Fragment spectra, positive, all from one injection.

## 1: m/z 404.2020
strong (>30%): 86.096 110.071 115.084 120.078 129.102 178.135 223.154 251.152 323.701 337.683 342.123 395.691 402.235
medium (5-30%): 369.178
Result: Small ions: 129.102 C6H13N2O+, 110.071 C5H8N3+, 86.096 C5H12N+. Often a marker: 110.071 (histidine immonium), 86.096 (leucine or isoleucine immonium); isomers are possible. Retention 113 s.

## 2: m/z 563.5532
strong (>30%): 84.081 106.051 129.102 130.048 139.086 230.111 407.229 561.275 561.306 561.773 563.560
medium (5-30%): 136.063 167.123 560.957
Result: Small ions: 129.102 C6H13N2O+, 84.081 C5H10N+. Often a marker: 84.081 (lysine or pipecolate immonium); isomers are possible. Retention 113 s.

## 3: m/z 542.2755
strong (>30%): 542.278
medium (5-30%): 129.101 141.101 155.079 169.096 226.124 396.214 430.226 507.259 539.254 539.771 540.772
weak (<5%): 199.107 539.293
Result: Unassigned. Retention 115 s.

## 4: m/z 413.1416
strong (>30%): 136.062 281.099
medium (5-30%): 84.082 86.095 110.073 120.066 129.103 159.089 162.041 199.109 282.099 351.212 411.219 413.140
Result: Likely N6-Threonylcarbamoyladenosine, CC(O)C(NC(=O)Nc1ncnc2c1ncn2C1OC(CO)C(O)C1O)C(=O)O or a close isomer (C15H20N6O8, [M+H]+). Likely class: Purine nucleosides. Confidence 0.85. Retention 116 s.
Candidates for C15H20N6O8 [M+H]+, with the chance of each: 0.37 N6-Threonylcarbamoyladenosine, CC(O)C(NC(=O)Nc1ncnc2c1ncn2C1OC(CO)C(O)C1O)C(=O)O; 0.05 CC(O)C(NC(=O)N(c1ncnc2nc[nH]c12)C1OC(CO)C(O)C1O)C(=O)O; 0.03 CC(O)C(NC(=O)Nc1ncnc2nc[nH]c12)C(=O)OC1OC(CO)C(O)C1O; 0.55 none of these
Annotated peaks: 86.095 C5H12N+; 120.066 C4H10NO3+; 129.103 C6H13N2O+; 136.062 C5H6N5+; 162.041 C6H4N5O+; 281.099 C10H13N6O4+; 282.099 C14H12N5O2+; 413.140 C15H21N6O8+ (precursor)

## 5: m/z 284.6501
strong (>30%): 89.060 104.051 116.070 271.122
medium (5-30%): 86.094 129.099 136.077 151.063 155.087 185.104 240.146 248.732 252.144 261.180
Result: Unknown. Retention 117 s.

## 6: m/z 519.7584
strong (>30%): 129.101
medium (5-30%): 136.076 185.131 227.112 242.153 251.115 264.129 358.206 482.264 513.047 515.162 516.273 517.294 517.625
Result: Small ions: 136.076 C8H10NO+. Often a marker: 136.076 (tyrosine immonium); isomers are possible. Retention 118 s.

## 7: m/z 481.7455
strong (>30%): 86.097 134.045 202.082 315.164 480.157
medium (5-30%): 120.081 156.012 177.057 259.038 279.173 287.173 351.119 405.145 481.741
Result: Small ions: 120.081 C8H10N+, 86.097 C5H12N+. Often a marker: 120.081 (phenylalanine immonium), 86.097 (leucine or isoleucine immonium); isomers are possible. Retention 127 s.

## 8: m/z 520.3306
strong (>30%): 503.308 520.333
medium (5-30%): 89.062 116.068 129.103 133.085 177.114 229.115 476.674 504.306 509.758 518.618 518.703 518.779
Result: Best ion formula, uncertain: C22H50NO12+. This scan alone may not settle the call. Retention 128 s.

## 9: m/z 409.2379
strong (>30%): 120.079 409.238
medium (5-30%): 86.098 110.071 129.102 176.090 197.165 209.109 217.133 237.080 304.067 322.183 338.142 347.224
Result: Small ions: 129.102 C6H13N2O+, 110.071 C5H8N3+. Often a marker: 110.071 (histidine immonium); isomers are possible. Retention 130 s.

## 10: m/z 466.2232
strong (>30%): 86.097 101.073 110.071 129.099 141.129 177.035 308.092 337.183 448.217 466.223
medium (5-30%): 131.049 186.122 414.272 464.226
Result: Small ions: 110.071 C5H8N3+, 86.097 C5H12N+. Often a marker: 110.071 (histidine immonium); isomers are possible. Retention 130 s.

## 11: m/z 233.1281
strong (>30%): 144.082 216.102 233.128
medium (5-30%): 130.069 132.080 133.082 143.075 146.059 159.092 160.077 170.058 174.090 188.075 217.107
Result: [M+H]+ of C13H16N2O2; a weak lead is Tryptophan ethyl ester, CCOC(=O)C(N)Cc1c[nH]c2ccccc12 or something close to it. This scan alone may not settle the call. Confidence 0.52. Retention 132 s.
Candidates for C13H16N2O2 [M+H]+, with the chance of each: 0.12 Tryptophan ethyl ester, CCOC(=O)C(N)Cc1c[nH]c2ccccc12; 0.04 ethyl 2-amino-3-(1H-indol-4-yl)propanoate, CCOC(=O)C(N)Cc1cccc2[nH]ccc12; 0.84 none of these
Annotated peaks: 132.080 C9H10N+; 159.092 C10H11N2+ (C3H6O2 lost); 174.090 C11H12NO+ (C2H5NO lost); 216.102 C13H14NO2+ (NH3 lost); 233.128 C13H17N2O2+ (precursor)

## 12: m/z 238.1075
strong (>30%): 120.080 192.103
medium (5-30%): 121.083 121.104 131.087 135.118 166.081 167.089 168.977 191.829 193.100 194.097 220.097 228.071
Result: Composition C12H16NO4+; not identified further. This scan alone may not settle the call. Retention 135 s.

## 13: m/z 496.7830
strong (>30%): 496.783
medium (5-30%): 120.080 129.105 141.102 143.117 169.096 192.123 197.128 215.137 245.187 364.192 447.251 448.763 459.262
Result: Small ions: 120.080 C8H10N+. Often a marker: 120.080 (phenylalanine immonium); isomers are possible. Retention 136 s.

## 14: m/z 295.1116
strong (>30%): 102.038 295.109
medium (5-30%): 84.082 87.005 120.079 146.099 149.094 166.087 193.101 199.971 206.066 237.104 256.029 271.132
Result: Composition C14H19N2O3S+; not identified further. This scan alone may not settle the call. Retention 139 s.

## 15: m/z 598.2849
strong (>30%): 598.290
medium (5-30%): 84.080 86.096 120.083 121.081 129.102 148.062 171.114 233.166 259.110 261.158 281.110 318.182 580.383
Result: Small ions: 129.102 C6H13N2O+, 86.096 C5H12N+, 84.080 C5H10N+. Often a marker: 86.096 (leucine or isoleucine immonium), 84.080 (lysine or pipecolate immonium); isomers are possible. Retention 146 s.

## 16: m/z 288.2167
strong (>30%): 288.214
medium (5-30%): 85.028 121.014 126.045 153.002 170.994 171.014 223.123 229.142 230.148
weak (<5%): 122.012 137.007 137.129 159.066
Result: Neutral losses: C3H9N to 229.142. Small ions: 85.028 C4H5O2+. Retention 154 s.

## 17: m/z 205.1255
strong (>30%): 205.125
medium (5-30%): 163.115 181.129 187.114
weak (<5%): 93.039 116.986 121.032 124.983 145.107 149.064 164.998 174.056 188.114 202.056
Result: Best ion formula, uncertain: C10H21O2S+. Retention 161 s.

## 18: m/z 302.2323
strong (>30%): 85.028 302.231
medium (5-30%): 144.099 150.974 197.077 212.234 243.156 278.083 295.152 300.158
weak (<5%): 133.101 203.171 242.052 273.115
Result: Best ion formula, uncertain: C16H32NO4+. Retention 164 s.

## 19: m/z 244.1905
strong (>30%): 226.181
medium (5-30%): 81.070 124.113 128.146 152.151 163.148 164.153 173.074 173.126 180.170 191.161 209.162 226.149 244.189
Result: Composition C13H26NO3+; not identified further. Retention 167 s.

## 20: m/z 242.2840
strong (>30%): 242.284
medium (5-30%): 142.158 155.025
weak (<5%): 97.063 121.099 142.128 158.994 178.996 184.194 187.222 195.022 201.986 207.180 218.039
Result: Best ion formula, uncertain: C16H36N+. Retention 175 s.

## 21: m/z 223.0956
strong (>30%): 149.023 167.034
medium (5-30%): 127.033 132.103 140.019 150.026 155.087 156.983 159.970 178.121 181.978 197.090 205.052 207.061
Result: Best ion formula, uncertain: C12H15O4+. Some main peaks are unassigned, so the spectrum may be mixed. Retention 176 s.

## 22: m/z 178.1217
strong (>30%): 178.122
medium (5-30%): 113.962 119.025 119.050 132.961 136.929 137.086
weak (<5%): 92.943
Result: Best ion formula, uncertain: C11H16NO+. This scan alone may not settle the call. Retention 179 s.

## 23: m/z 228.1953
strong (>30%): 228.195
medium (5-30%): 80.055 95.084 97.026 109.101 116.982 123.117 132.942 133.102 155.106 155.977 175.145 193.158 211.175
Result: Best ion formula, uncertain: C13H26NO2+. Retention 180 s.

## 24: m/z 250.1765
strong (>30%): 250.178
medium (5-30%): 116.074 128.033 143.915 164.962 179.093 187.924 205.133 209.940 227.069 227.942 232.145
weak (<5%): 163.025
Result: Composition C13H25NNaO2+; not identified further. Another ion of the same compound would help confirm this. Retention 182 s.

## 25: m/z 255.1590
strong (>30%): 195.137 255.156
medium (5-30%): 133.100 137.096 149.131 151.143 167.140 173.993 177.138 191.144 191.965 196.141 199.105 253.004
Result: Neutral losses: C2H4O2 to 195.137. Small ions: 137.096 C9H13O+. Tentative formulas, best first: C14H23O4+ (28% of fragment height). Retention 185 s.

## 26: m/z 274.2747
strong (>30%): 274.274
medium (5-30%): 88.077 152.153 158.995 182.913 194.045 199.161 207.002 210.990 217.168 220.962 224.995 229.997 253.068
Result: Best ion formula, uncertain: C16H36NO2+. This scan alone may not settle the call. Retention 186 s.

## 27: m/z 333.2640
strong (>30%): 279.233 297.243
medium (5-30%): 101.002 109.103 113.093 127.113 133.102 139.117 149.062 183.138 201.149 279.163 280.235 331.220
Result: Ion C18H37O5+, likely [M+H]+ of C18H36O5; structure open. Retention 192 s.

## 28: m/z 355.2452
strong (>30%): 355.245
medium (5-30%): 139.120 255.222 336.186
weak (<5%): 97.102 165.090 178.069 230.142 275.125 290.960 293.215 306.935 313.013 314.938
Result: Best ion formula, uncertain: C18H36NaO5+. Another ion of the same compound would help confirm this. Retention 192 s.

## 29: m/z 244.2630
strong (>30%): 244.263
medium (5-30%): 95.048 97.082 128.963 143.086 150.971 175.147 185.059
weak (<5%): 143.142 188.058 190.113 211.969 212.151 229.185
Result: Best ion formula, uncertain: C15H34NO+. This scan alone may not settle the call. Retention 195 s.

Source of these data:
Mass spectrometer: maXis
Study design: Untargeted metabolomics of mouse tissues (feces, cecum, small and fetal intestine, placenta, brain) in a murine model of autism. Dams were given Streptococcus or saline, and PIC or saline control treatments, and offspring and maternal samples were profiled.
Run type: pooled QC
Project: CalTech murine model autism study
MassIVE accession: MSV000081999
